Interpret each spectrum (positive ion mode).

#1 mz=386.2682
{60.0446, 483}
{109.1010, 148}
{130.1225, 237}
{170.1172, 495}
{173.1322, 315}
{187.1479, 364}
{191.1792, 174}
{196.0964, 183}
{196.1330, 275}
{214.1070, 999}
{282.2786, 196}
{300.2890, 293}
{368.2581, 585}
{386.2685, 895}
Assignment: Mass differences fit H2O to 368.2581. Main product ions: 368.2581 C24H34NO2+, 170.1172 C9H16NO2+. Ion C24H36NO3+, likely [M+H]+ of C24H35NO3; structure open. Estimated probability 0.79. RT 7.4 min.

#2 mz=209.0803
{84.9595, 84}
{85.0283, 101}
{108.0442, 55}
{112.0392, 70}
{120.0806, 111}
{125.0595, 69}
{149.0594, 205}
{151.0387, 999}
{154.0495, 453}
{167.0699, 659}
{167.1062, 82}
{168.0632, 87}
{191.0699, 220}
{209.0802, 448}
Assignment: Mass differences fit H2O to 191.0699, C2H2O to 167.0699, C2H4O2 to 149.0594. Low-mass fragments fit 154.0495 C7H8NO3+, 125.0595 C7H9O2+, 85.0283 C4H5O2+. No formula scored well. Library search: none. RT 7.4 min.

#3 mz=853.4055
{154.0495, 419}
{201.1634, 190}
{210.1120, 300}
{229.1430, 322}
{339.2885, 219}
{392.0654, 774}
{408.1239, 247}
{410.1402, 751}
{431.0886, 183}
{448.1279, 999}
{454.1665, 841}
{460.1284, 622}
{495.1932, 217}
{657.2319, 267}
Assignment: Low-mass fragments fit 154.0495 C7H8NO3+. No formula scored well. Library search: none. RT 7.5 min.

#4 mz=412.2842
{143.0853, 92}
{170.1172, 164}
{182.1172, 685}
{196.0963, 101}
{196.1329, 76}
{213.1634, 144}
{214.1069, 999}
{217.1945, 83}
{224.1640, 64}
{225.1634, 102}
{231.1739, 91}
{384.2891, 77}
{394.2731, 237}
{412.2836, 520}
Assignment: Mass differences fit H2O to 394.2731. Fragments: 394.2731 C26H36NO2+, 225.1634 C17H21+, 213.1634 C16H21+, 196.0963 C10H14NO3+, 182.1172 C10H16NO2+, 170.1172 C9H16NO2+. Composition C26H38NO3+; not identified further. Likely class: Prenol lipids. Estimated probability 0.99. RT 7.4 min.

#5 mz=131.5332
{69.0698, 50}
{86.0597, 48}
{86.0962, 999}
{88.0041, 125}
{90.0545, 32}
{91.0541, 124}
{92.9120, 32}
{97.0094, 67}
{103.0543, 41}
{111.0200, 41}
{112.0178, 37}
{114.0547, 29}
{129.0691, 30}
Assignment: No formula scored well. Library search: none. RT 7.2 min.

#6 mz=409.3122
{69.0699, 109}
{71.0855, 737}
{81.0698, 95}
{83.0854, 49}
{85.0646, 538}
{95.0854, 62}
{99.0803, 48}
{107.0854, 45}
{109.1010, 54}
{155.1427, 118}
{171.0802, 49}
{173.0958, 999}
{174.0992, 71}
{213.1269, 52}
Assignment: Low-mass fragments fit 155.1427 C10H19O+, 85.0646 C5H9O+, 81.0698 C6H9+, 71.0855 C5H11+, 69.0699 C5H9+. Ranked ion formulas (unconfirmed): C25H45O2S+ (90% of fragment height). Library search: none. RT 7.5 min.

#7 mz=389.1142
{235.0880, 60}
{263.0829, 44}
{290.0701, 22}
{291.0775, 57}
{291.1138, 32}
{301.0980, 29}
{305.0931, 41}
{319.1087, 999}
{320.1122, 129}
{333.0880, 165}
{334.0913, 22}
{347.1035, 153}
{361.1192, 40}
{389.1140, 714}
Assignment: Likely metal adduct ion. Estimated probability 0.74. RT 7.4 min.

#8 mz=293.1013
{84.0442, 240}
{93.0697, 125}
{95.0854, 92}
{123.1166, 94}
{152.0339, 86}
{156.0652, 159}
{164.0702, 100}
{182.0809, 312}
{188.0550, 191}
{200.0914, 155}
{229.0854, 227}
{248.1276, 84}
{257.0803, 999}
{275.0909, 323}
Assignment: Mass differences fit H2O to 275.0909, 2 H2O to 257.0803, CH2O2 + H2O to 229.0854. Fragment formulas: 275.0909 C15H15O5+, 257.0803 C15H13O4+, 229.0854 C14H13O3+, 95.0854 C7H11+, 93.0697 C7H9+. [M+H]+ of C15H16O6; probably Altenuene, COc1cc(O)c2c(c1)C1=CC(O)C(O)CC1(C)OC2=O or a near isomer. Estimated probability 0.78. RT 7.3 min.
Possible structures for C15H16O6 [M+H]+ (probability): Altenuene, COc1cc(O)c2c(c1)C1=CC(O)C(O)CC1(C)OC2=O (49%) | something else (51%)

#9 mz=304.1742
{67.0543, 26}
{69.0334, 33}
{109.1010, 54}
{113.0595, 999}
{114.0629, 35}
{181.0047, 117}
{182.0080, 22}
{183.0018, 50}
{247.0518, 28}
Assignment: Fragments: 113.0595 C6H9O2+, 109.1010 C8H13+. [M+NH4]+ of C14H22O6; a weak lead is C=C(C)C(=O)OCCOCCOCCOC(=O)C(=C)C or something close to it. Likely class: Carboxylic acids and derivatives. Estimated probability 0.52. RT 7.2 min.
Possible structures for C14H22O6 [M+NH4]+ (probability): C=C(C)C(=O)OCCOCCOCCOC(=O)C(=C)C (41%) | something else (59%)

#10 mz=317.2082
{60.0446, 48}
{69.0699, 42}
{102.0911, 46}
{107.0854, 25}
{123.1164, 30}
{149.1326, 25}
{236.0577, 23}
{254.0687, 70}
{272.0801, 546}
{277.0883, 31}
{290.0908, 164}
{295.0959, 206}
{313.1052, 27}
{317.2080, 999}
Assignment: Tentative composition C18H30NaO3+. A better scan would help confirm this. RT 6.9 min.

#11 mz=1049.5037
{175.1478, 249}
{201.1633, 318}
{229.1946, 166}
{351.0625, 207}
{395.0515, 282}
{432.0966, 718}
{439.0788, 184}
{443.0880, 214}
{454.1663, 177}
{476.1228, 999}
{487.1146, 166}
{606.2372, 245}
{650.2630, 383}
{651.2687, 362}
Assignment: No formula scored well. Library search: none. RT 7.5 min.

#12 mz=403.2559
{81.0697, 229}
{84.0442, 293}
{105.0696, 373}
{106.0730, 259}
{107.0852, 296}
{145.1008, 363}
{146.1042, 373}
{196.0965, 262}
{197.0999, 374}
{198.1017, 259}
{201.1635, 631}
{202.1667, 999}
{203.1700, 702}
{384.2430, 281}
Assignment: Low-mass fragments fit 145.1008 C11H13+, 107.0852 C8H11+, 105.0696 C8H9+, 84.0442 C4H6NO+, 81.0697 C6H9+. No formula scored well. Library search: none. RT 7.3 min.

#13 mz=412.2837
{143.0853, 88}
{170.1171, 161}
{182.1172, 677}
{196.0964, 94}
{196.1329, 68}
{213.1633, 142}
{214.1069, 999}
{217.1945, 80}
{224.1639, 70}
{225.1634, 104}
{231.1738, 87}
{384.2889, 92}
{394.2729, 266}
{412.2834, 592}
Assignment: Mass differences fit H2O to 394.2729. Main product ions: 394.2729 C26H36NO2+, 182.1172 C10H16NO2+, 170.1171 C9H16NO2+. Composition C26H38NO3+; not identified further. Likely class: Prenol lipids. Estimated probability 0.99. RT 6.9 min.

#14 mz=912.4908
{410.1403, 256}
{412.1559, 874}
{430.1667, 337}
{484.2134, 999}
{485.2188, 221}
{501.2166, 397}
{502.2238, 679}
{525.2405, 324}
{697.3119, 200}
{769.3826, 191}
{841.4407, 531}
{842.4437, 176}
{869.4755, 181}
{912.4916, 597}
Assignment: No formula scored well. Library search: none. RT 7.4 min.

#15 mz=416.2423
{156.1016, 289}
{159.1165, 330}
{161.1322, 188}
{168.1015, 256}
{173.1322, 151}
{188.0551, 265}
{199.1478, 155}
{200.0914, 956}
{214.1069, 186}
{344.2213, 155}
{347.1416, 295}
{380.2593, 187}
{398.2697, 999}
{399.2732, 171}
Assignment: Peaks explained: 200.0914 C9H14NO4+, 188.0551 C7H10NO5+, 159.1165 C12H15+, 156.1016 C8H14NO2+. Ion C24H34NO5+, likely [M+H]+ of C24H33NO5; structure open. Estimated probability 0.91. RT 7.0 min.

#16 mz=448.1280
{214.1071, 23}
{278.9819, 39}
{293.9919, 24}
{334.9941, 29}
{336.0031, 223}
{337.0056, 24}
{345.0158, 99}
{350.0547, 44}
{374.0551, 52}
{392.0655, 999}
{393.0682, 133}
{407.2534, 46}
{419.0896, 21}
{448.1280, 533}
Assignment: Likely metal adduct ion. Estimated probability 0.50. RT 7.2 min.

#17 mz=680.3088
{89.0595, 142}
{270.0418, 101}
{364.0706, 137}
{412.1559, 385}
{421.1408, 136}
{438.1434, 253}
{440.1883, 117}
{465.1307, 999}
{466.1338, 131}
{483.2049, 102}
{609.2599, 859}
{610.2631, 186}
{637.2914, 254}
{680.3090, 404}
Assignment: Low-mass fragments fit 89.0595 C4H9O2+. No formula scored well. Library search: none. RT 6.9 min.

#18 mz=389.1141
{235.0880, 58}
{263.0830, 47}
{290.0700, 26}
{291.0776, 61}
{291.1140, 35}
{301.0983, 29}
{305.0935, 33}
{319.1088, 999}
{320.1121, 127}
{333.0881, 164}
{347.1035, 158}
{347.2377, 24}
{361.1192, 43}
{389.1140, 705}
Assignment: Likely metal adduct ion. Estimated probability 0.74. RT 7.1 min.

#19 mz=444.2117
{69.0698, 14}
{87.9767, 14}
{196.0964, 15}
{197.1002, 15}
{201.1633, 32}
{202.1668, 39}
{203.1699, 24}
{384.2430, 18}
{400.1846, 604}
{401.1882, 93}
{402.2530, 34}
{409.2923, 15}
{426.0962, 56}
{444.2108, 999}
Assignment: Ranked ion formulas (unconfirmed): C23H30N3O6+ (61% of fragment height). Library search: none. RT 7.3 min.

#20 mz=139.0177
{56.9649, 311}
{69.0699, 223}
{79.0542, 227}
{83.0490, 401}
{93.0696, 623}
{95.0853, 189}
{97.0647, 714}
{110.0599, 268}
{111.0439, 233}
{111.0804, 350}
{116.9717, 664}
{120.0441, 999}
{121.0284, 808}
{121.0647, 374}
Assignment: No formula scored well. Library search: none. RT 7.2 min.

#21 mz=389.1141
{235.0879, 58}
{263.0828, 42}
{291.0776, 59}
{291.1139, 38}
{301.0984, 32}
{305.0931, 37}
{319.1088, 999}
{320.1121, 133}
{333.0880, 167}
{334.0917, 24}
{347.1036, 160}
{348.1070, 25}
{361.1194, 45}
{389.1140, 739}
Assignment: Likely metal adduct ion. Estimated probability 0.74. RT 6.9 min.

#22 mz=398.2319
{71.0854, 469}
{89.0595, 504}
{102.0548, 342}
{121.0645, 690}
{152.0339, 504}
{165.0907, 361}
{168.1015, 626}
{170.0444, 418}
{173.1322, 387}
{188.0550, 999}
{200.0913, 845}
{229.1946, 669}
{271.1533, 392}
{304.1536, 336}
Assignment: Ion C24H32NO4+, likely [M+H]+ of C24H31NO4; structure open. Estimated probability 0.76. RT 7.1 min.
Possible structures for C24H31NO4 [M+H]+ (probability): CC=CC=CC1C=CC2CC(C)C=CC2C1(C)C(O)=C1C(=O)NC(C(C)O)C1=O (in silico) (6%) | Altercrasin E, CC=CC1C=C2C=CC3CC(C)CCC3C2(C)C(=O)C12C(=O)NC(C(C)O)C2=O (4%) | something else (90%)

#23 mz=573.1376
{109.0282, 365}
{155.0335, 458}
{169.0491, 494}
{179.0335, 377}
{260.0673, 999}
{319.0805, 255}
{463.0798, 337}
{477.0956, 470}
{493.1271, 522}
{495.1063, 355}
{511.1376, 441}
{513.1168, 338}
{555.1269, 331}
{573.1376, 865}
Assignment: Mass differences fit H2O to 555.1269, C2H4O2 to 513.1168. Main product ions: 493.1271 C30H21O7+, 169.0491 C8H9O4+. [M+H]+ of C31H24O11; probably Xanthoquinodin A1, COC(=O)C12Oc3cc4c(c(O)c3C(O)=C1C(=O)CCC2O)C1C=CC2(C4)C(=O)c3cc(C)cc(O)c3C(O)=C2C1=O or a near isomer. Estimated probability 0.83. RT 7.0 min.
Possible structures for C31H24O11 [M+H]+ (probability): Xanthoquinodin A1, COC(=O)C12Oc3cc4c(c(O)c3C(O)=C1C(=O)CCC2O)C1C=CC2(C4)C(=O)c3cc(C)cc(O)c3C(O)=C2C1=O (32%) | Xanthoquinodin B9, COC(=O)C12Oc3c(c(O)cc4c3C3C=CC5(C4)C(=O)c4cc(C)cc(O)c4C(O)=C5C3=O)C(O)=C1C(=O)CCC2O (5%) | something else (63%)

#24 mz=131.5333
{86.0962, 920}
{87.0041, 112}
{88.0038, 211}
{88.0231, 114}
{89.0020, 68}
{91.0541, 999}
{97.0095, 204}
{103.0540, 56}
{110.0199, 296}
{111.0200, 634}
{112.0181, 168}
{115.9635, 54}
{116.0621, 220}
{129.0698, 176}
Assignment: No formula scored well. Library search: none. RT 7.4 min.

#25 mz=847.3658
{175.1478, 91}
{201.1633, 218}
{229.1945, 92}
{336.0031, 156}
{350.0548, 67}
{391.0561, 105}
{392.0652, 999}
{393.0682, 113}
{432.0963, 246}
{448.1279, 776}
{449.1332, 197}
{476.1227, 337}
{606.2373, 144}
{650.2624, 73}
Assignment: No formula scored well. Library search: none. RT 7.1 min.

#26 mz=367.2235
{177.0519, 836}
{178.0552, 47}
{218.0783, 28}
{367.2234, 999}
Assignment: Tentative composition C22H32NaO3+. Likely class: Prenol lipids. Estimated probability 0.81. RT 7.4 min.
Possible structures for C22H32O3 [M+Na]+ (probability): Tricycloalternarene 4a, COC1CCC(=O)C2=C1OC1(C)CC=C(C(C)CCC=C(C)C)C1C2 (19%) | Tricycloalternarene 4b, COC1CCC2=C(CC3C(C(C)CCC=C(C)C)=CCC3(C)O2)C1=O (16%) | something else (65%)

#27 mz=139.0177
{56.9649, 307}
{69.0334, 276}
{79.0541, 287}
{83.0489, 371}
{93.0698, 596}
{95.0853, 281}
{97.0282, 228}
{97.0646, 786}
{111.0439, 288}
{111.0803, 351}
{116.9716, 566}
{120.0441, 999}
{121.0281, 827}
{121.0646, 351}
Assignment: Likely calcium adduct ion: CaC4H7N2O+. A better scan would help confirm this. Estimated probability 0.77. RT 7.0 min.

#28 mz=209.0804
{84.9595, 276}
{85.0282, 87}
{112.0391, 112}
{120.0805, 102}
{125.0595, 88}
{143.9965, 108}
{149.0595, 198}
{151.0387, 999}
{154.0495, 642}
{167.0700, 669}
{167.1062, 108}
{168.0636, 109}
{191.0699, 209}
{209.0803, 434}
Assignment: Mass differences fit H2O to 191.0699, C2H2O to 167.0700, C2H4O2 to 149.0595. Low-mass fragments fit 154.0495 C7H8NO3+, 125.0595 C7H9O2+, 85.0282 C4H5O2+. No formula scored well. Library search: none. RT 7.0 min.

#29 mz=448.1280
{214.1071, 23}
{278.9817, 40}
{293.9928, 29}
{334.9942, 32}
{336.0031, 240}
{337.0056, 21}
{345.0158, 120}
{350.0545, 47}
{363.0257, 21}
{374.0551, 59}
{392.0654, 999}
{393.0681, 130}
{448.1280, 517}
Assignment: Likely metal adduct ion. Estimated probability 0.50. RT 7.1 min.

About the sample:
Organism: Alternaria
Instrument: Q Exactive
Time: 3 weeks
Extract: ethyl acetate
Material: fungal culture extract
Method: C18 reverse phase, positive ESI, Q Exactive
Data set: Chemical and Genetic Fungal Diversity
Accession: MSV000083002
